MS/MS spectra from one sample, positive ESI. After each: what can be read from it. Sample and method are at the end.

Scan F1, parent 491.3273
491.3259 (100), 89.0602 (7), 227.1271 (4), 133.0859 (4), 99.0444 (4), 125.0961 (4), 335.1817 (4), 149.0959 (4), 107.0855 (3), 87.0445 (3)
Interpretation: Fragments with one fitting formula: 107.0855 C8H11+, 99.0444 C5H7O2+, 89.0602 C4H9O2+, 87.0445 C4H7O2+. Commonly read as 89.0602 (polyethylene glycol unit), though other structures fit. RT = 3.7 min

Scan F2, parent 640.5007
89.0602 (100, C4H9O2+), 87.0445 (49, C4H7O2+), 85.1017 (40, C6H13+), 133.0859 (30), 117.0912 (17, C6H13O2+), 97.1016 (13, C7H13+), 257.2469 (12, C16H33O2+), 177.1120 (11, C8H17O4+), 111.1171 (9, C8H15+), 301.2730 (8, C18H37O3+)
Interpretation: Tentatively C=CCOCCOCCOCCOCCOCCOCCOCCOCCOCCOCCCCCCCCCCCC or a related isomer (C33H66O10, [M+NH4]+). Estimated probability 0.52. RT = 6.0 min.
Chance of each structure for C33H66O10 [M+NH4]+: C=CCOCCOCCOCCOCCOCCOCCOCCOCCOCCOCCCCCCCCCCCC, p=52% | CCCCCCCCCCCCOCCOCCOCCOCCOCCOCCOCCOCCC(=O)OC(C)(C)C, p=4% | CCCCCCCCCCCCOCCOCCOCCOCCOCCOCCOCCOCCOC1CCCCO1, p=4% | none of these, p=40%

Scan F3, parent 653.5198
89.0601 (100), 85.1017 (37, C6H13+), 131.1066 (12, C7H15O2+), 257.2470 (12, C16H33O2+), 117.0911 (9, C6H13O2+), 177.1120 (8), 87.0445 (7, C4H7O2+), 97.1015 (7, C7H13+), 99.1171 (5, C7H15+), 301.2730 (5, C18H37O3+)
Interpretation: Ion formula probably C35H73O10+. Class: Organooxygen compounds. Estimated probability 0.68. RT = 5.9 min

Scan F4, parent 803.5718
89.0602 (100, C4H9O2+), 133.0859 (48), 87.0446 (16, C4H7O2+), 177.1121 (16, C8H17O4+), 85.1017 (14, C6H13+), 117.0912 (13, C6H13O2+), 97.1015 (5, C7H13+), 131.0704 (4, C6H11O3+), 90.0635 (4), 227.2002 (4, C14H27O2+)
Interpretation: Ion C40H83O15+, likely [M+H]+ of C40H82O15; structure open. Estimated probability 0.85. RT = 5.5 min.
Chance of each structure for C40H82O15 [M+H]+: CCCCCCCCCCCCOCCOCCOCCOCCOCCOCCOCCOCCOCCOCCOCCOCCOCCOCCO, p=44% | none of these, p=56%

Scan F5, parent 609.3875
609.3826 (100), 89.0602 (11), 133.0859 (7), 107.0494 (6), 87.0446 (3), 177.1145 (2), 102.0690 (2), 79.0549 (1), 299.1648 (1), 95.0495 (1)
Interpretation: Fragments with one fitting formula: 107.0494 C7H7O+, 95.0495 C6H7O+, 89.0602 C4H9O2+, 87.0446 C4H7O2+, 79.0549 C6H7+. Commonly read as 89.0602 (polyethylene glycol unit), though other structures fit. RT = 3.6 min

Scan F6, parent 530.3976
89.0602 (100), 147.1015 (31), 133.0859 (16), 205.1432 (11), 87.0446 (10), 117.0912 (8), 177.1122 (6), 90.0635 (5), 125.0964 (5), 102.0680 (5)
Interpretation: Fragments with one fitting formula: 89.0602 C4H9O2+, 87.0446 C4H7O2+. Commonly read as 89.0602 (polyethylene glycol unit), though other structures fit. RT = 3.7 min

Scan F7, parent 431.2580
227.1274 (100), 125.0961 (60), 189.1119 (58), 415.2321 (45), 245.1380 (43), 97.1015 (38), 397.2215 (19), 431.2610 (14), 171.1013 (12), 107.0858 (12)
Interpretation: Fragments with one fitting formula: 107.0858 C8H11+, 97.1015 C7H13+. RT = 4.0 min

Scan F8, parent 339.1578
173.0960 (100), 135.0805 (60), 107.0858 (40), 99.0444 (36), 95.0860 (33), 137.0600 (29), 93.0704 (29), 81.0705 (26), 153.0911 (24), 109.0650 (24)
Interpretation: Tentative formulas, best first: C21H23O4+ (100% of fragment height). Under C21H23O4+: fragments: 173.0960 C12H13O+, 153.0911 C9H13O2+, 137.0600 C8H9O2+, 135.0805 C9H11O+, 109.0650 C7H9O+, 107.0858 C8H11+, 99.0444 C5H7O2+, 95.0860 C7H11+, 93.0704 C7H9+, 81.0705 C6H9+. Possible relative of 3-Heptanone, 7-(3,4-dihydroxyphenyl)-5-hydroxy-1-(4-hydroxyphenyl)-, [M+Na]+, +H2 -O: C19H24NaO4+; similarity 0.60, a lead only. RT = 4.2 min

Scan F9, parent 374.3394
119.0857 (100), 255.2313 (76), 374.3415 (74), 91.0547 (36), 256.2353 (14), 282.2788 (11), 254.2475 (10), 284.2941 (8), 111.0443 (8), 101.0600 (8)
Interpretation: Fragments with one fitting formula: 119.0857 C9H11+, 111.0443 C6H7O2+, 101.0600 C5H9O2+, 91.0547 C7H7+. Commonly read as 91.0547 (benzyl or tropylium), though other structures fit. RT = 5.1 min

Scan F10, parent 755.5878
89.0601 (100, C4H9O2+), 85.1017 (57, C6H13+), 117.0911 (29, C6H13O2+), 133.0859 (17), 257.2470 (16, C16H33O2+), 97.1015 (13, C7H13+), 87.0445 (13, C4H7O2+), 131.1067 (12, C7H15O2+), 111.1171 (10, C8H15+), 99.1172 (9, C7H15+)
Interpretation: Ion C40H83O12+, likely [M+H]+ of C40H82O12; structure open. Estimated probability 0.89. RT = 6.0 min.
Chance of each structure for C40H82O12 [M+H]+: CCCCCCCCCCCCOCCOCCOCCOCCOCCOCCOCCOCCOCCOCCOCCOCCCCCC, p=30% | CCCCCCCCCCCCOCC(C)OCC(C)OCC(C)OCC(C)OCC(C)OCC(C)OCCOCCOCCOCCOCCO, p=8% | CCCCCCCCCCCCCCCCCCOCCOCCOCCOCCOCCOCCOCCOCCOCCOCCOCCO, p=3% | none of these, p=59%

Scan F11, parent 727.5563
89.0602 (100, C4H9O2+), 85.1017 (46, C6H13+), 117.0912 (30, C6H13O2+), 133.0859 (20), 87.0445 (15, C4H7O2+), 257.2471 (11, C16H33O2+), 97.1015 (10, C7H13+), 177.1120 (10, C8H17O4+), 111.1170 (7, C8H15+), 99.1172 (7, C7H15+)
Interpretation: Ion C38H79O12+, likely [M+H]+ of C38H78O12; structure open. Estimated probability 0.92. RT = 5.8 min.
Chance of each structure for C38H78O12 [M+H]+: CCCCCCCCCCCCOCCOCCOCCOCCOCCOCCOCCOCCOCCOCCOCCOCCCC, p=6% | CCCCCCCCCCCCOCCOCCOCCOCC(C)OCC(C)OCC(C)OCC(C)OCCOCCOCCOCCO (in silico), p=4% | CCCCCCCCCCCCOCCOCC(C)OCC(C)OCC(C)OCC(C)OCCOCCOCCOCCOCCOCCO (in silico), p=3% | CCCCCCCCCCCCOCCOCCOCC(C)OCC(C)OCC(C)OCC(C)OCCOCCOCCOCCOCCO (in silico), p=3% | none of these, p=84%

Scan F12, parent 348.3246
119.0857 (100, C9H11+), 348.3257 (71, C23H42NO+ precursor), 228.2319 (19, C14H30NO+), 120.0890 (12), 113.0599 (11), 91.0547 (8, C7H7+), 139.0753 (5), 229.2352 (4), 117.0702 (4), 99.0444 (4)
Interpretation: Composition C23H42NO+; not identified further. This scan alone may not settle the call. Estimated probability 0.92. RT = 4.3 min

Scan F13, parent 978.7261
89.0601 (100, C4H9O2+), 85.1017 (37, C6H13+), 117.0911 (37, C6H13O2+), 133.0859 (34), 87.0445 (22, C4H7O2+), 177.1119 (15, C8H17O4+), 257.2471 (12, C16H33O2+), 97.1015 (9, C7H13+), 161.1170 (8, C8H17O3+), 301.2731 (7, C18H37O3+)
Interpretation: Ion C49H104NO17+, likely [M+NH4]+ of C49H100O17; structure open. Estimated probability 0.82. RT = 5.8 min

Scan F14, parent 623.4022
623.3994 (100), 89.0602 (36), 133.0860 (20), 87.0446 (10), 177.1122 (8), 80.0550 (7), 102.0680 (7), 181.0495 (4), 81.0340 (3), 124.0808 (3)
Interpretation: Fragments with one fitting formula: 89.0602 C4H9O2+, 87.0446 C4H7O2+, 81.0340 C5H5O+. Commonly read as 89.0602 (polyethylene glycol unit), though other structures fit. Tentative formulas, best first: C31H59O12+ (73% of fragment height). RT = 3.8 min

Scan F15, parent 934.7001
89.0601 (100, C4H9O2+), 85.1017 (38, C6H13+), 117.0911 (36, C6H13O2+), 133.0859 (30), 87.0445 (20, C4H7O2+), 177.1118 (15, C8H17O4+), 257.2471 (13, C16H33O2+), 97.1015 (10, C7H13+), 301.2731 (8, C18H37O3+), 161.1170 (8, C8H17O3+)
Interpretation: Ion C47H100NO16+, likely [M+NH4]+ of C47H96O16; structure open. Estimated probability 0.81. RT = 5.8 min

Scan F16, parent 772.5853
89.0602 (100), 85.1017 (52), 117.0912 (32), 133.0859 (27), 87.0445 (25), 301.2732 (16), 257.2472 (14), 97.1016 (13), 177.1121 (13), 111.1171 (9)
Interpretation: Fragments with one fitting formula: 111.1171 C8H15+, 97.1016 C7H13+, 89.0602 C4H9O2+, 87.0445 C4H7O2+, 85.1017 C6H13+. Commonly read as 89.0602 (polyethylene glycol unit), though other structures fit. RT = 5.9 min

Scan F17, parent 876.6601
89.0602 (100, C4H9O2+), 85.1017 (37, C6H13+), 117.0912 (35, C6H13O2+), 133.0859 (30), 87.0446 (18, C4H7O2+), 177.1120 (13, C8H17O4+), 257.2471 (13, C16H33O2+), 97.1016 (9, C7H13+), 161.1171 (8, C8H17O3+), 301.2734 (7, C18H37O3+)
Interpretation: Tentatively CCCCCCCCCCCCCCCCOCCOCCOCCOCCOCCOCCOCCOCCOCCOCCOCCOCCOCCOCCO or a related isomer (C44H90O15, [M+NH4]+). Estimated probability 0.52. RT = 5.8 min.
Chance of each structure for C44H90O15 [M+NH4]+: CCCCCCCCCCCCCCCCOCCOCCOCCOCCOCCOCCOCCOCCOCCOCCOCCOCCOCCOCCO, p=43% | none of these, p=57%

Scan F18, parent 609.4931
85.1017 (100, C6H13+), 89.0602 (79), 117.0912 (25, C6H13O2+), 97.1016 (22, C7H13+), 99.1172 (18, C7H15+), 111.1171 (17, C8H15+), 169.1949 (14, C12H25+), 87.0445 (13, C4H7O2+), 87.0809 (12, C5H11O+), 301.2733 (12, C18H37O3+)
Interpretation: Tentatively CCCCCCCCCCCCOCC(C)OCC(C)OCC(C)OCC(C)OCC(C)OCCOCCOCCO or a related isomer (C33H68O9, [M+H]+). Class: Organooxygen compounds. Estimated probability 0.51. RT = 6.0 min

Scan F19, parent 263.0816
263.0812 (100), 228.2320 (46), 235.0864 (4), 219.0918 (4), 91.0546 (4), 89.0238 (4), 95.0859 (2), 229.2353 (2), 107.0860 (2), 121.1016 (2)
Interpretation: Fragments with one fitting formula: 91.0546 C7H7+, 89.0238 C3H5O3+. RT = 4.6 min

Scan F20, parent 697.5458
89.0602 (100), 85.1017 (60, C6H13+), 117.0912 (26, C6H13O2+), 133.0859 (15), 257.2471 (14, C16H33O2+), 87.0445 (13, C4H7O2+), 97.1016 (12, C7H13+), 131.1067 (11, C7H15O2+), 99.1172 (10, C7H15+), 111.1171 (9, C8H15+)
Interpretation: Tentatively CCCCCCCCCCCCCCCCCOCCOCCOCCOCCOCCOCCOCCOCCOCCOCCO or a related isomer (C37H76O11, [M+H]+). Class: Organooxygen compounds. Estimated probability 0.51. RT = 5.9 min

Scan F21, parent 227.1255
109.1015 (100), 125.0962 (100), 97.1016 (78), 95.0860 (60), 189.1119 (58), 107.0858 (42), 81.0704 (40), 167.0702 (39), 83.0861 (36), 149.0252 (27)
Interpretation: Fragments with one fitting formula: 97.1016 C7H13+, 83.0861 C6H11+. RT = 3.9 min

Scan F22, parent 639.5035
89.0602 (100), 85.1017 (56, C6H13+), 117.0911 (25, C6H13O2+), 257.2471 (15, C16H33O2+), 133.0859 (15), 97.1015 (12, C7H13+), 87.0445 (11, C4H7O2+), 131.1066 (10, C7H15O2+), 99.1171 (10, C7H15+), 111.1170 (10, C8H15+)
Interpretation: Tentatively CCCCCCCCCCCCCCCCOCCOCCOCCOCCOCCOCCOCCOCCOCCO or a related isomer (C34H70O10, [M+H]+). Class: Organooxygen compounds. Estimated probability 0.51. RT = 5.8 min

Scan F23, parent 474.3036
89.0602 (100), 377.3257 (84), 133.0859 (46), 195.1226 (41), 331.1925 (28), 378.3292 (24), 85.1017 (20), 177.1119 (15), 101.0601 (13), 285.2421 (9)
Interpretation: Fragments with one fitting formula: 101.0601 C5H9O2+, 89.0602 C4H9O2+, 85.1017 C6H13+. Commonly read as 89.0602 (polyethylene glycol unit), though other structures fit. RT = 5.6 min

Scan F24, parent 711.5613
89.0601 (100), 85.1017 (38, C6H13+), 257.2470 (13, C16H33O2+), 117.0911 (12, C6H13O2+), 131.1066 (12, C7H15O2+), 97.1015 (8, C7H13+), 177.1119 (8), 87.0445 (7, C4H7O2+), 301.2731 (7, C18H37O3+), 133.0859 (6)
Interpretation: Ion C38H79O11+, likely [M+H]+ of C38H78O11; structure open. Estimated probability 0.87. RT = 6.0 min.
Chance of each structure for C38H78O11 [M+H]+: CCCCCCCCCCCCOCCOCCOCCOCCOCCOCCOCCOCCOCCOCCOCCCCCC, p=15% | CCCCCCCCCCCCOCC(C)OCC(C)OCC(C)OCC(C)OCC(C)OCC(C)OCCOCCOCCOCCO, p=15% | CCCCCCCCCCCCCCCCCCOCCOCCOCCOCCOCCOCCOCCOCCOCCOCCO, p=10% | none of these, p=60%

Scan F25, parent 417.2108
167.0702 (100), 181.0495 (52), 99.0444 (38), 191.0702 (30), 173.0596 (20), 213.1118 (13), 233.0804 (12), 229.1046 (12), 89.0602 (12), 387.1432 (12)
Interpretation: Fragments with one fitting formula: 99.0444 C5H7O2+, 89.0602 C4H9O2+. RT = 3.5 min

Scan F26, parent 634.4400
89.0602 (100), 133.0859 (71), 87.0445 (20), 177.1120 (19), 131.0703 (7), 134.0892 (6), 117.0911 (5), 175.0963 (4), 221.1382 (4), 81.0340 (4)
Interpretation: Fragments with one fitting formula: 89.0602 C4H9O2+, 87.0445 C4H7O2+. Commonly read as 89.0602 (polyethylene glycol unit), though other structures fit. Tentative formulas, best first: C33H65NO8P+ (93% of fragment height). RT = 3.4 min

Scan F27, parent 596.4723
89.0601 (100), 85.1017 (79, C6H13+), 87.0445 (40, C4H7O2+), 301.2732 (34, C18H37O3+), 133.0858 (24), 97.1015 (22, C7H13+), 117.0911 (19, C6H13O2+), 111.1170 (18, C8H15+), 213.2210 (16, C14H29O+), 99.1171 (14, C7H15+)
Interpretation: Ion C31H66NO9+, likely [M+NH4]+ of C31H62O9; structure open. Estimated probability 0.78. RT = 6.0 min.
Chance of each structure for C31H62O9 [M+NH4]+: C=CCOCCOCCOCCOCCOCCOCCOCCOCCOCCCCCCCCCCCC, p=49% | CCCCCCCCCCCCOCCOCCOCCOCCOCCOCCOCCOC1CCCCO1, p=3% | none of these, p=48%

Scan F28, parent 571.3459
89.0602 (100, C4H9O2+), 227.1275 (68, C12H19O4+), 109.1014 (58, C8H13+), 133.0859 (56), 125.0962 (55, C8H13O+), 189.1120 (49, C9H17O4+), 97.1016 (34, C7H13+), 399.2372 (33, C21H35O7+), 293.2107 (32, C18H29O3+), 383.2430 (23, C21H35O6+)
Interpretation: Ion formula probably C30H51O10+. RT = 5.3 min

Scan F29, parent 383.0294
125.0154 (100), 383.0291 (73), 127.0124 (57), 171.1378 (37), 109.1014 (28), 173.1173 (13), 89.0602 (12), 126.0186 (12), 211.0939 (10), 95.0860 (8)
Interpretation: Fragments with one fitting formula: 109.1014 C8H13+, 95.0860 C7H11+, 89.0602 C4H9O2+. RT = 4.6 min

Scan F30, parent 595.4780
89.0602 (100), 85.1017 (42, C6H13+), 131.1066 (11, C7H15O2+), 301.2731 (10, C18H37O3+), 257.2470 (10, C16H33O2+), 117.0911 (10, C6H13O2+), 97.1015 (9, C7H13+), 87.0445 (8, C4H7O2+), 99.1171 (8, C7H15+), 111.1171 (7, C8H15+)
Interpretation: Ion formula probably C32H67O9+. Estimated probability 0.73. RT = 5.9 min

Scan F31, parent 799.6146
89.0602 (100, C4H9O2+), 85.1017 (45, C6H13+), 117.0911 (27, C6H13O2+), 133.0859 (16), 87.0445 (13, C4H7O2+), 257.2471 (11, C16H33O2+), 97.1015 (11, C7H13+), 177.1119 (10, C8H17O4+), 111.1171 (8, C8H15+), 99.1172 (8, C7H15+)
Interpretation: Ion C42H87O13+, likely [M+H]+ of C42H86O13; structure open. Estimated probability 0.73. RT = 6.0 min

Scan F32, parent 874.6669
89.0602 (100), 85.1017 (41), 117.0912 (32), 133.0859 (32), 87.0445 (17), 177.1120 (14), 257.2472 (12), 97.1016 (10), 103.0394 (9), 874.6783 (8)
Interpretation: Fragments with one fitting formula: 103.0394 C4H7O3+, 97.1016 C7H13+, 89.0602 C4H9O2+, 87.0445 C4H7O2+, 85.1017 C6H13+. Commonly read as 89.0602 (polyethylene glycol unit), though other structures fit. RT = 5.9 min

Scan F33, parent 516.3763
133.0859 (100), 89.0602 (59, C4H9O2+), 191.1276 (18, C9H19O4+), 134.0893 (8), 87.0445 (6, C4H7O2+), 117.0911 (5, C6H13O2+), 177.1122 (5, C8H17O4+), 249.1692 (4, C12H25O5+), 103.0758 (4)
Interpretation: Ion formula probably C24H54NO10+. Estimated probability 0.75. RT = 3.5 min.
Chance of each structure for C24H50O10 [M+NH4]+: CC(CO)OCC(C)OCC(C)OCC(C)OCC(C)OCC(C)OCCOCCOCCO (in silico), p=15% | none of these, p=85%

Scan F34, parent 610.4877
89.0600 (100), 257.2469 (38, C16H33O2+), 85.1016 (31, C6H13+), 131.1065 (21, C7H15O2+), 177.1118 (12), 117.0910 (9, C6H13O2+), 97.1014 (8, C7H13+), 87.0445 (7, C4H7O2+), 111.1169 (6, C8H15+), 301.2729 (6, C18H37O3+)
Interpretation: Ion formula probably C32H68NO9+. Estimated probability 0.64. RT = 5.9 min.
Chance of each structure for C32H64O9 [M+NH4]+: C=CCOCCOCCOCCOCCOCCOCCOCCOCCOCCCCCCCCCCCCC, p=24% | none of these, p=76%

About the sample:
Source given for the study: environmental samples
MS platform: Q Exactive
Material: surface swab
Setting: roommates apartment
Extract: 50% ethanol swab
Dataset: MS Human Habitat Group 4
